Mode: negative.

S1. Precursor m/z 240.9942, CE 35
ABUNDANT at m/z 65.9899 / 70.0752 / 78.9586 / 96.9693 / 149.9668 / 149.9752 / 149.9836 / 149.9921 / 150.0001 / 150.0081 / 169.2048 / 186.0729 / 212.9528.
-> Ion formula probably C6H10O6PS-. A better scan would help confirm this. Retention time: 5.5 min.

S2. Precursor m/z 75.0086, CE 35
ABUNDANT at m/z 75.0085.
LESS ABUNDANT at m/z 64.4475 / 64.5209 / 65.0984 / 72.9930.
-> Composition C2H3O3-; not identified further. A better scan would help confirm this. Retention time: 5.6 min.

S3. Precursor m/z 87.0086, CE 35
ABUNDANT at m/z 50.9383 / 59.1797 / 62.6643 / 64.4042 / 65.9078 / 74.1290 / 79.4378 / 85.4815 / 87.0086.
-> Composition C3H3O3-; not identified further. Possibly formed in the source. Much of the strong signal is not assigned to this ion. Retention time: 5.6 min.

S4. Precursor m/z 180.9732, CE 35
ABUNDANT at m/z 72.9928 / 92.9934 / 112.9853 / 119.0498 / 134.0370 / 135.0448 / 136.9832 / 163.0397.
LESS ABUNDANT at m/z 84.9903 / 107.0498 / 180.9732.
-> Ion formula probably C3HF3NaO4-. Another ion of the same compound would help confirm this. Much of the strong signal is not assigned to this ion. The spectrum may be mixed. Retention time: 5.6 min.

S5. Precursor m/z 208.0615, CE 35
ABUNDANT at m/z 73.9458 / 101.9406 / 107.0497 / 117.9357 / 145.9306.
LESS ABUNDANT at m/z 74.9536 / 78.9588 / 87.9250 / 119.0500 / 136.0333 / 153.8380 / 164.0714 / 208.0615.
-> Ion formula probably C10H10NO4-. Another ion of the same compound would help confirm this. Much of the strong signal is not assigned to this ion. The spectrum may be mixed. Retention time: 5.6 min.

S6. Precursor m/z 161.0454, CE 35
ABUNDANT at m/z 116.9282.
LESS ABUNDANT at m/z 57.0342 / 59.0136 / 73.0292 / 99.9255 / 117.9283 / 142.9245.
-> Reads as inorganic or metal-containing ion. The spectrum may be mixed. Retention time: 5.6 min.

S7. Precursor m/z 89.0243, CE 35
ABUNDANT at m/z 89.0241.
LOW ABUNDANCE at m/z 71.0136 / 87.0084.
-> Likely formula C3H6O3 ([M-H]-, ion C3H5O3-). Retention time: 5.6 min.
Ranked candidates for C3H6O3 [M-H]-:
- Lactic acid, CC(O)C(=O)O: 0.49
- Dihydroxyacetone, O=C(CO)CO: 0.08
- none of these: 0.43
Peak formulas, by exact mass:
- 71.0136 C3H3O2-
- 89.0241 C3H5O3- precursor

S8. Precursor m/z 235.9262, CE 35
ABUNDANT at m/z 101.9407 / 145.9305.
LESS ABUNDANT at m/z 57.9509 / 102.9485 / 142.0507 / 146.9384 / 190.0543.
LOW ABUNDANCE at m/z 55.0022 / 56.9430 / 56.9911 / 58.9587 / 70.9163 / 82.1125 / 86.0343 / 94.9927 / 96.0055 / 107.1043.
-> Reads as inorganic or metal-containing ion. Retention time: 5.6 min.

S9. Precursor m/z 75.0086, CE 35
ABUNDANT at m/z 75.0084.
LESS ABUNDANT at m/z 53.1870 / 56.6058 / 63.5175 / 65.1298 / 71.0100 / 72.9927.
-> Composition C2H3O3-; not identified further. A better scan would help confirm this. Retention time: 5.7 min.

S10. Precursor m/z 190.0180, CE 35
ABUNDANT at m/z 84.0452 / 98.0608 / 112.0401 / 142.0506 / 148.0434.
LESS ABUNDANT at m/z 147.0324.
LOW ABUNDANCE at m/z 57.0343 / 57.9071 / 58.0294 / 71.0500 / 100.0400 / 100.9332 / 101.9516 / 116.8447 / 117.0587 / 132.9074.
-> Ion formula probably C6H8NO4S-. The spectrum may be mixed. Retention time: 5.7 min.
Peak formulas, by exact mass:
- 57.0343 C3H5O-
- 71.0500 C4H7O-
- 84.0452 C4H6NO-
- 98.0608 C5H8NO-
- 112.0401 C5H6NO2-
- 142.0506 C6H8NO3-

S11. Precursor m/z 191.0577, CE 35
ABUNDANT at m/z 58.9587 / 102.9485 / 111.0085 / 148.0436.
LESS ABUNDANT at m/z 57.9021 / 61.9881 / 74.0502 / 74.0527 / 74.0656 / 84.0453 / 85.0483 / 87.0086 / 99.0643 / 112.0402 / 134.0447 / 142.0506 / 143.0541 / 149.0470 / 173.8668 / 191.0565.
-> Composition C7H12NO3S-; not identified further. The selected precursor is its M+1 isotope peak. Retention time: 5.7 min.

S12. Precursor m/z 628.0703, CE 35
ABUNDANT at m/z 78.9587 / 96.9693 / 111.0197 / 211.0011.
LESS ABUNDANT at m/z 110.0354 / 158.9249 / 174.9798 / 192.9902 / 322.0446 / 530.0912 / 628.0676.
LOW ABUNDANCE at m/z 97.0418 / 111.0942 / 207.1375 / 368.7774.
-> Likely formula C18H25N5O16P2 ([M-H]-, ion C18H24N5O16P2-). Class: Pyrimidine nucleotides. Retention time: 5.7 min.
Ranked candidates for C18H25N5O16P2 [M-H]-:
- Nc1ccn(C2OC(COP(=O)(O)O)C(OP(=O)(O)OCC3OC(n4ccc(=O)[nH]c4=O)C(O)C3O)C2O)c(=O)n1: 0.27
- Nc1ccn(C2OC(COP(=O)(O)OC3C(COP(=O)(O)O)OC(n4ccc(=O)[nH]c4=O)C3O)C(O)C2O)c(=O)n1: 0.19
- none of these: 0.54
Peak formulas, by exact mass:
- 78.9587 O3P-
- 96.9693 H2O4P-
- 110.0354 C4H4N3O-
- 111.0197 C4H3N2O2-
- 174.9798 C5H4O5P-
- 192.9902 C5H6O6P-
- 211.0011 C5H8O7P-
- 530.0912 C18H21N5O12P-
- 628.0676 C18H24N5O16P2- precursor

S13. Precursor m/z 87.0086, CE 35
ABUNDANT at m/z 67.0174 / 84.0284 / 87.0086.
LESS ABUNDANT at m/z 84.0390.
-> Composition C3H3O3-; not identified further. Possibly formed in the source. Retention time: 5.7 min.

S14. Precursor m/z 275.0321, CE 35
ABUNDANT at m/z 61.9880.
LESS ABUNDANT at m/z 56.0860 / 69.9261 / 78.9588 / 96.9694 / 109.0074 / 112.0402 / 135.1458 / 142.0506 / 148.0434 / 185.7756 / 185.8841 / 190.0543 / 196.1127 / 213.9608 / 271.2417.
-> Formula: undetermined. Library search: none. Retention time: 5.7 min.

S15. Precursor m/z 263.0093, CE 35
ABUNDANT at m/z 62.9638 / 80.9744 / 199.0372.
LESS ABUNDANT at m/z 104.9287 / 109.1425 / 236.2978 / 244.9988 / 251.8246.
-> Ion formula probably C5H13O8P2-. Retention time: 5.7 min.
Peak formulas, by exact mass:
- 80.9744 H2O3P-
- 244.9988 C5H11O7P2-

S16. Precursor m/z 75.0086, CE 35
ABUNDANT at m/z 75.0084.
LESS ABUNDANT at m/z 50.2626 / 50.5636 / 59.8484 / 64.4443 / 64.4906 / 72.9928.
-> Composition C2H3O3-; not identified further. A better scan would help confirm this. Retention time: 5.7 min.

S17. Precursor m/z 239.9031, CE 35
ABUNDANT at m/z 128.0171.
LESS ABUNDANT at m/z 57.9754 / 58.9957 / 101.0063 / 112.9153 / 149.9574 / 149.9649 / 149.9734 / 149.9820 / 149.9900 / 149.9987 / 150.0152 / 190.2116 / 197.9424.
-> Reads as inorganic or metal-containing ion. A better scan would help confirm this. Retention time: 5.8 min.

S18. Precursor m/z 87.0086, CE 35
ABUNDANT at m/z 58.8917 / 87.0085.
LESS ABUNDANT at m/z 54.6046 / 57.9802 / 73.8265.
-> Composition C3H3O3-; not identified further. Possibly formed in the source. Much of the strong signal is not assigned to this ion. Retention time: 5.8 min.

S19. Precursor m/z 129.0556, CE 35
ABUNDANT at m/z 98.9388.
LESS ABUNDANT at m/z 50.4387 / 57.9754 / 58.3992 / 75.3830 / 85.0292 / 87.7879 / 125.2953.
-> Composition C6H9O3-; not identified further. A better scan would help confirm this. Much of the strong signal is not assigned to this ion. Retention time: 5.8 min.

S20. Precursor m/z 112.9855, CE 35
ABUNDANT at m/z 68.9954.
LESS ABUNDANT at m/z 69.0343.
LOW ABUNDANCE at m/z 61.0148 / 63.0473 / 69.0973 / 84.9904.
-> Likely Trifluoroacetic acid, O=C(O)C(F)(F)F (C2HF3O2, [M-H]-). Class: Carboxylic acids and derivatives. Retention time: 5.8 min.
Ranked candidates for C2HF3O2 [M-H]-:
- Trifluoroacetic acid, O=C(O)C(F)(F)F: 0.81
- none of these: 0.19
Peak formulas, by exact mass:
- 68.9954 CF3-
- 84.9904 CF3O-

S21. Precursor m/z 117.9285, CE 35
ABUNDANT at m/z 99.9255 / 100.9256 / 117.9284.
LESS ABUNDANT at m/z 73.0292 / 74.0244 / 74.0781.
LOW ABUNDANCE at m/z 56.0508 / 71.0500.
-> Reads as inorganic or metal-containing ion. Retention time: 5.8 min.

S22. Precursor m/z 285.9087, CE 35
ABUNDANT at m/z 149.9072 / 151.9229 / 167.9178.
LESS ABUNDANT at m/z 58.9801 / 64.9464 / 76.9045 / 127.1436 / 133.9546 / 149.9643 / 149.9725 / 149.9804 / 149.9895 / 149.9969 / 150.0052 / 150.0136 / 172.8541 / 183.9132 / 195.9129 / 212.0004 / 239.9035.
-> Reads as inorganic or metal-containing ion. Retention time: 5.8 min.

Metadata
Source: Homo sapiens
Instrument: Thermo Fusion Tribrid Orbitrap
Study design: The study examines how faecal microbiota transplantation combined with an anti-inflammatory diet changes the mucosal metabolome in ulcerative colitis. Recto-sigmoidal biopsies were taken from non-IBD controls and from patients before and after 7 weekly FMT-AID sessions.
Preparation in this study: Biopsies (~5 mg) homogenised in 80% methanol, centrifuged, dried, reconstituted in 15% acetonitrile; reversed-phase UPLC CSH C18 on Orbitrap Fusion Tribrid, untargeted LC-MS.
This injection: clinical group: ulcerative colitis; treatment: after FMT-AID; material: colon biopsy; chromatography: Reversed phase; ACQUITY UPLC CSH C18 (100 x 1 mm, 1.7 um)
Data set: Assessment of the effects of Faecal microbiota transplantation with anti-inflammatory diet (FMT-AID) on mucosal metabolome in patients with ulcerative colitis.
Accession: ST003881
